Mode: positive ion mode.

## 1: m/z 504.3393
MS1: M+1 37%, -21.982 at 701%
1. {86.097, 18.32%} (C5H12N+)
2. {91.954, 2.05%}
3. {104.107, 67.58%} (C5H14NO+)
4. {146.982, 5.11%} (C2H5NaO4P+)
5. {445.271, 100.00%} (C21H43NaO6P+ loss of C3H9N)
6. {504.345, 15.89%} (precursor)
What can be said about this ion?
Tentatively the lipid LPC O-16:0 (C24H52NO6P, [M+Na]+). Observed at 3.7 min. Energy setting: 27.5.

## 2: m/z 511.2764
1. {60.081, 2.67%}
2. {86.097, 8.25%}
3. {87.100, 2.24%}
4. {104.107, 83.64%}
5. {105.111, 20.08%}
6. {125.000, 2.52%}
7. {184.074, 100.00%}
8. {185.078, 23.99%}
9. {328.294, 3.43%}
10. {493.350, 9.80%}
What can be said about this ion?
Small ions: 104.107 C5H14NO+, 86.097 C5H12N+. Commonly read as 104.107 (choline), though other structures fit. The spectrum may be mixed. Observed at 3.7 min. Energy setting: 27.5.

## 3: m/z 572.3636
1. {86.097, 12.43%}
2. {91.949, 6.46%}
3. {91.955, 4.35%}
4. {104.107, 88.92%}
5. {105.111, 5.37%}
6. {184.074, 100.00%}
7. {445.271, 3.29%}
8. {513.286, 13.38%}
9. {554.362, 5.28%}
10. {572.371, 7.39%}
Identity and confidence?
Small ions: 104.107 C5H14NO+, 86.097 C5H12N+. Commonly read as 104.107 (choline), though other structures fit. The spectrum may be mixed. Observed at 3.6 min. Energy setting: 27.5.

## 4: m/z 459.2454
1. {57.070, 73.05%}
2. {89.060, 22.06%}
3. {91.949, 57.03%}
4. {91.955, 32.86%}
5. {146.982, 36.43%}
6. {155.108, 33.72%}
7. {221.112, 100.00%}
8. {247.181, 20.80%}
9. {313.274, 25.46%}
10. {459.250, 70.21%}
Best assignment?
Small ions: 89.060 C4H9O2+, 57.070 C4H9+. Commonly read as 89.060 (polyethylene glycol unit), though other structures fit. Observed at 3.7 min. Energy setting: 27.5.

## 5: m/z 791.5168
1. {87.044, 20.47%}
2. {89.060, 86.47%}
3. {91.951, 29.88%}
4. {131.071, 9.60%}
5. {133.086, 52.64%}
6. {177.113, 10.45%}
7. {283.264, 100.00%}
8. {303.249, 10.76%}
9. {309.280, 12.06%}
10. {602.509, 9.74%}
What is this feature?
Small ions: 89.060 C4H9O2+, 87.044 C4H7O2+. Commonly read as 89.060 (polyethylene glycol unit), though other structures fit. Observed at 3.6 min. Energy setting: 27.5.

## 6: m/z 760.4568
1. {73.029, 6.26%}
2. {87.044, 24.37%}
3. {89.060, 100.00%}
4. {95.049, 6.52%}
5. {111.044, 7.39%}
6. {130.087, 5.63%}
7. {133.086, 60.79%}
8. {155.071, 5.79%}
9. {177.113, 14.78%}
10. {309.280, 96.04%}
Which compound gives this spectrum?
Small ions: 89.060 C4H9O2+, 87.044 C4H7O2+, 73.029 C3H5O2+. Commonly read as 89.060 (polyethylene glycol unit), though other structures fit. The spectrum may be mixed. Observed at 3.7 min. Energy setting: 27.5.

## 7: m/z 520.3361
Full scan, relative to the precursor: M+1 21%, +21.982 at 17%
1. {60.081, 2.11%}
2. {86.097, 8.51%} (C5H12N+)
3. {91.950, 2.28%}
4. {104.107, 70.02%} (C5H14NO+)
5. {184.074, 100.00%} (C5H15NO4P+)
6. {461.251, 2.20%}
7. {502.332, 5.66%} (C26H49NO6P+ loss of H2O)
8. {520.340, 6.98%} (precursor)
Annotation?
Tentatively the lipid LPC 18:2 (C26H50NO7P, [M+H]+). Observed at 3.7 min. Energy setting: 27.5.

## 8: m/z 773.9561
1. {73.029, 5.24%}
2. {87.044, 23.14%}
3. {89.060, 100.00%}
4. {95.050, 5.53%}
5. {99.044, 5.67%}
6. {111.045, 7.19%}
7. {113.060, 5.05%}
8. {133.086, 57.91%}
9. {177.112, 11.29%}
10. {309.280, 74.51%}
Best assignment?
Small ions: 89.060 C4H9O2+, 87.044 C4H7O2+, 73.029 C3H5O2+. Commonly read as 89.060 (polyethylene glycol unit), though other structures fit. The spectrum may be mixed. Observed at 3.6 min. Energy setting: 27.5.

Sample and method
Organism or sample type: Mus musculus
Acquired on: Thermo Q Exactive Orbitrap
Medium: linoleic acid-enriched diet
Material: blood plasma
Treatment: vehicle
Run details: diet: LA; sample source: Plasma
Data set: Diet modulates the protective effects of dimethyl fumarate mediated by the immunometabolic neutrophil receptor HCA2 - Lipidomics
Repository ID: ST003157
